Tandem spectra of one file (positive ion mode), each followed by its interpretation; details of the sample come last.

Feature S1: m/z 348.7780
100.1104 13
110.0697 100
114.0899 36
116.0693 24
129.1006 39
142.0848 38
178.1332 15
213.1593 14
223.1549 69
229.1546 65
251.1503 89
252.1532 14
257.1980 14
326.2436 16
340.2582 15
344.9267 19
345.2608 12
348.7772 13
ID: By mass alone: 116.0693 C5H10NO2+, 100.1104 C6H14N+. No confident formula. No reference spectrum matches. Observed at 331 s.

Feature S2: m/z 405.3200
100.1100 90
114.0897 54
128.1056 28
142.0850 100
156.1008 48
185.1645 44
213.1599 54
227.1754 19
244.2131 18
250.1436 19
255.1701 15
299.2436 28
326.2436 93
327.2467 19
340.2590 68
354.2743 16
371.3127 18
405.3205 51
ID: By mass alone: 100.1100 C6H14N+. Ranked ion formulas (unconfirmed): C23H41N4O2+ (score 0.12, explains 83%). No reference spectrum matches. Observed at 367 s.

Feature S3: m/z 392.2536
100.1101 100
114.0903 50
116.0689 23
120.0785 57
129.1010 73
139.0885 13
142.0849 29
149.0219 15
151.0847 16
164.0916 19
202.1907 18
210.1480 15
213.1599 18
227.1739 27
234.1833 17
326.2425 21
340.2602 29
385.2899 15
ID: Ion formula probably C21H34N3O4+. Observed at 366 s.
Peak assignments: 326.2425: C17H32N3O3+ (C4H2O lost) | 234.1833: C15H24NO+ | 227.1739: C12H23N2O2+ | 210.1480: C12H20NO2+ | 202.1907: C10H24N3O+ | 164.0916: C6H14NO4+ | 151.0847: C8H11N2O+ | 149.0219: C8H5O3+ | 142.0849: C7H12NO2+ | 120.0785: C8H10N+ | 116.0689: C5H10NO2+ | 114.0903: C6H12NO+ | 100.1101: C6H14N+

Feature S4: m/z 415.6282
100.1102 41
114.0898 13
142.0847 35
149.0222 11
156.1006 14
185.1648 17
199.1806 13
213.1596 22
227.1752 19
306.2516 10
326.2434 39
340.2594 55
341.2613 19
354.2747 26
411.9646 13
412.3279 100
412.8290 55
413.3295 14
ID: By mass alone: 100.1102 C6H14N+. No confident formula. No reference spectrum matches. Observed at 384 s.

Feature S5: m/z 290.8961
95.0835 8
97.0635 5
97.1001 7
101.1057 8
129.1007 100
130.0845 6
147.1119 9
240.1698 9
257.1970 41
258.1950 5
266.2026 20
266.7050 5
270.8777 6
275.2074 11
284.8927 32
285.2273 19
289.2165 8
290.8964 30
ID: No confident formula. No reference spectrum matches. Observed at 399 s.

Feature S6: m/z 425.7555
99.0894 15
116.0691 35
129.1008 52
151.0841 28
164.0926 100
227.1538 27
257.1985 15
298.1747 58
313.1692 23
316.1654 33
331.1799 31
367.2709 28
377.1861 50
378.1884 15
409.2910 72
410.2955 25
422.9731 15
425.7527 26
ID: By mass alone: 116.0691 C5H10NO2+, 99.0894 C5H11N2+. No confident formula. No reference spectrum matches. Observed at 383 s.

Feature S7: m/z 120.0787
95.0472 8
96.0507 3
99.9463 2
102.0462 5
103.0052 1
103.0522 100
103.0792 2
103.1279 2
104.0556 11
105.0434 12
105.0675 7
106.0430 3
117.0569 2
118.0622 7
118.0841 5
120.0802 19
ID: Ion formula probably C8H10N+. May be an in-source fragment. Observed at 344 s.
Peak assignments: 120.0802: C8H10N+ precursor | 103.0522: C8H7+ (NH3 lost)

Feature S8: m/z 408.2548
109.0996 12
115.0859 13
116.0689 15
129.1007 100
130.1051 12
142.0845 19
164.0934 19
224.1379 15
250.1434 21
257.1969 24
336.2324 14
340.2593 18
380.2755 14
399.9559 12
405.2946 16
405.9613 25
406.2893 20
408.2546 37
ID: By mass alone: 116.0689 C5H10NO2+, 115.0859 C5H11N2O+. No confident formula. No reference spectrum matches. Observed at 396 s.

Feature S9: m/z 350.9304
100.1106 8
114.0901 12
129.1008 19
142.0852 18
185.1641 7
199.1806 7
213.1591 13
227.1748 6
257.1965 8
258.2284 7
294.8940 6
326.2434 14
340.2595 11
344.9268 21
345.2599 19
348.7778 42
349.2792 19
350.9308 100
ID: By mass alone: 100.1106 C6H14N+. No confident formula. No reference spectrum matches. Observed at 333 s.

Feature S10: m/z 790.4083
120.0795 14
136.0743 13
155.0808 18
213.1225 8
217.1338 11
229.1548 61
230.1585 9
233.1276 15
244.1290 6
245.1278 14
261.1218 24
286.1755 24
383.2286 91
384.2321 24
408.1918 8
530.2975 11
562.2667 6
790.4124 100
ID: [M+H]+ of C41H55N7O9; probably CCC(C)C(NC(=O)C1CCCN1C(=O)CNC(=O)C1CCCN1C(=O)C(Cc1ccccc1)NC(=O)C1CCCN1C(=O)C(N)Cc1ccc(O)cc1)C(=O)O or a near isomer. Observed at 347 s.
Peak assignments: 790.4124: C41H56N7O9+ precursor | 261.1218: C14H17N2O3+ | 217.1338: C13H17N2O+ | 213.1225: C10H17N2O3+ | 155.0808: C7H11N2O2+ | 136.0743: C8H10NO+ | 120.0795: C8H10N+
Structure candidates for C41H55N7O9 [M+H]+, most likely first: CCC(C)C(NC(=O)C1CCCN1C(=O)CNC(=O)C1CCCN1C(=O)C(Cc1ccccc1)NC(=O)C1CCCN1C(=O)C(N)Cc1ccc(O)cc1)C(=O)O, p=71% | none of these, p=29%

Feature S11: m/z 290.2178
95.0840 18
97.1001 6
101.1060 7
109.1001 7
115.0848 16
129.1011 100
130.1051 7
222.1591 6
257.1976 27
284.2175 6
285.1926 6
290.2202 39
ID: By mass alone: 115.0848 C5H11N2O+, 101.1060 C5H13N2+, 97.1001 C7H13+. No confident formula. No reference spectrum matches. Observed at 379 s.

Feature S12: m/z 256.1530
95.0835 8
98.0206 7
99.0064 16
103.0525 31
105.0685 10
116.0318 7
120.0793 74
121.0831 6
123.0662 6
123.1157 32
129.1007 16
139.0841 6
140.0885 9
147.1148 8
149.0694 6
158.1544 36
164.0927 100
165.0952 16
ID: Composition C13H22NO4+; not identified further. A better scan would help confirm this. Observed at 389 s.

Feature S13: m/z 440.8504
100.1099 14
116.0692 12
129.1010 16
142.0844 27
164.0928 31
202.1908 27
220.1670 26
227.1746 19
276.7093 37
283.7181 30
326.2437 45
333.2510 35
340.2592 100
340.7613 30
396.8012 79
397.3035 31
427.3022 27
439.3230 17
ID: By mass alone: 116.0692 C5H10NO2+, 100.1099 C6H14N+. No confident formula. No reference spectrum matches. Observed at 388 s.

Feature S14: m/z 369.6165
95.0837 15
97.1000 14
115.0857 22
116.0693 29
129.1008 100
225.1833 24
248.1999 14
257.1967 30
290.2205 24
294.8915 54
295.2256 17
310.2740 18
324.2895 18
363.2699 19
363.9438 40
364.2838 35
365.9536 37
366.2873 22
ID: By mass alone: 116.0693 C5H10NO2+, 115.0857 C5H11N2O+, 97.1000 C7H13+. No confident formula. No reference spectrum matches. Observed at 364 s.

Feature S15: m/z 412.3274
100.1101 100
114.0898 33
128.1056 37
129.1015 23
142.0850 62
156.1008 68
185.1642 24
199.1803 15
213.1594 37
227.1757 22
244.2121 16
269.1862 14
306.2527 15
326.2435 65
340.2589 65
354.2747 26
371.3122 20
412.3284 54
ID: By mass alone: 100.1101 C6H14N+. No confident formula. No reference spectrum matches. Observed at 380 s.

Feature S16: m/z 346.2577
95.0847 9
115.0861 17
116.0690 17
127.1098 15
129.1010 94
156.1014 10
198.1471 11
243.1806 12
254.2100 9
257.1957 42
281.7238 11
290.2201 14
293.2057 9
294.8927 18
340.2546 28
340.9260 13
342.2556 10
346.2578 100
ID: By mass alone: 116.0690 C5H10NO2+, 115.0861 C5H11N2O+. No confident formula. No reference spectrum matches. Observed at 375 s.

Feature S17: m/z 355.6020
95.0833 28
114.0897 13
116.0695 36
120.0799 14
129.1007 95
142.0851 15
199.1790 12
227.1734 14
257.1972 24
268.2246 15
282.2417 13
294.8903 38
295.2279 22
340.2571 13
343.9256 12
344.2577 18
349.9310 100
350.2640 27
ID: By mass alone: 116.0695 C5H10NO2+. No confident formula. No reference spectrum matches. Observed at 350 s.

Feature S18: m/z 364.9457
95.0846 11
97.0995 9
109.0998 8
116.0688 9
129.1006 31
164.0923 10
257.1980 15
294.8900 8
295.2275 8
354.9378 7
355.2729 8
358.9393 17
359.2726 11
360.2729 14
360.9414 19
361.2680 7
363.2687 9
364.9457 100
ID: By mass alone: 116.0688 C5H10NO2+, 97.0995 C7H13+. No confident formula. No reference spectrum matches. Observed at 374 s.

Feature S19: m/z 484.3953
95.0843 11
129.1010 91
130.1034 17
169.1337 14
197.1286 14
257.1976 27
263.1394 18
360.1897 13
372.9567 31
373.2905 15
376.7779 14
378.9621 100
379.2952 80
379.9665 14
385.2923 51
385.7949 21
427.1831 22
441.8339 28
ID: By mass alone: 169.1337 C9H17N2O+. No confident formula. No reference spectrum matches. Observed at 370 s.

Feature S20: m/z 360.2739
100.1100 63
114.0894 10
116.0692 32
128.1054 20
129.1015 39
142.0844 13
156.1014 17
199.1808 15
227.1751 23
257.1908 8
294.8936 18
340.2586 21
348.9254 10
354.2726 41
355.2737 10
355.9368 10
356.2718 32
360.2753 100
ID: By mass alone: 116.0692 C5H10NO2+, 100.1100 C6H14N+. No confident formula. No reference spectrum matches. Observed at 351 s.

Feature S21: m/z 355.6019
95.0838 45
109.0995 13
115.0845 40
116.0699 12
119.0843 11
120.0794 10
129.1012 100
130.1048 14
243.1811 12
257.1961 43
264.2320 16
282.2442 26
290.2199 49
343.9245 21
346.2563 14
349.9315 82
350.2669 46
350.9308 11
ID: By mass alone: 116.0699 C5H10NO2+, 115.0845 C5H11N2O+. No confident formula. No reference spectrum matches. Observed at 376 s.

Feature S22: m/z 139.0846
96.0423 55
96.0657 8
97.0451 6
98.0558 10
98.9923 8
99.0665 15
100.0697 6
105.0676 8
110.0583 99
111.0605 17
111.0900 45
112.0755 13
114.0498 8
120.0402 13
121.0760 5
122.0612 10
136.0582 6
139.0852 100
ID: Ion C7H11N2O+, likely [M+H]+ of C7H10N2O; structure open. Observed at 395 s.
Peak assignments: 139.0852: C7H11N2O+ precursor | 121.0760: C7H9N2+ (H2O lost) | 112.0755: C6H10NO+ (HCN lost) | 111.0900: C6H11N2+ (CO lost) | 110.0583: C6H8NO+ (CH3N lost) | 96.0423: C5H6NO+ (C2H5N lost)

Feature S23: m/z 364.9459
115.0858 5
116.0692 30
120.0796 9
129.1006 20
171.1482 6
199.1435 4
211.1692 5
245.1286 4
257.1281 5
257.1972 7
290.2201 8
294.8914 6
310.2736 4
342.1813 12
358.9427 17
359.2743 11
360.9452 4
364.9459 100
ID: By mass alone: 116.0692 C5H10NO2+, 115.0858 C5H11N2O+. No confident formula. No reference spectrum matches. Observed at 339 s.

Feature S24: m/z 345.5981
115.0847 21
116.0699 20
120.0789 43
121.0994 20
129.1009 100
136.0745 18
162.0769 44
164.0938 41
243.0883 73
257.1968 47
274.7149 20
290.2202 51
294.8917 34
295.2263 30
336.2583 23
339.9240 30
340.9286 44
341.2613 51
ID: By mass alone: 116.0699 C5H10NO2+, 115.0847 C5H11N2O+. No confident formula. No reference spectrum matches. Observed at 356 s.

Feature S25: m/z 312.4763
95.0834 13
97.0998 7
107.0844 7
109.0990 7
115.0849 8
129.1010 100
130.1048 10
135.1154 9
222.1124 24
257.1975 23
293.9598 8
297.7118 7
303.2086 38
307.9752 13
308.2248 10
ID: By mass alone: 97.0998 C7H13+. No confident formula. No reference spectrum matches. Observed at 394 s.

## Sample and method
Organism or sample type: Xenorhabdus
Instrument: impact
Preparation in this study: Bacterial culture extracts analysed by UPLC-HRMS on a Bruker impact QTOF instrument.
Study: Xenorhabdus Photorhabdus GoetheUni
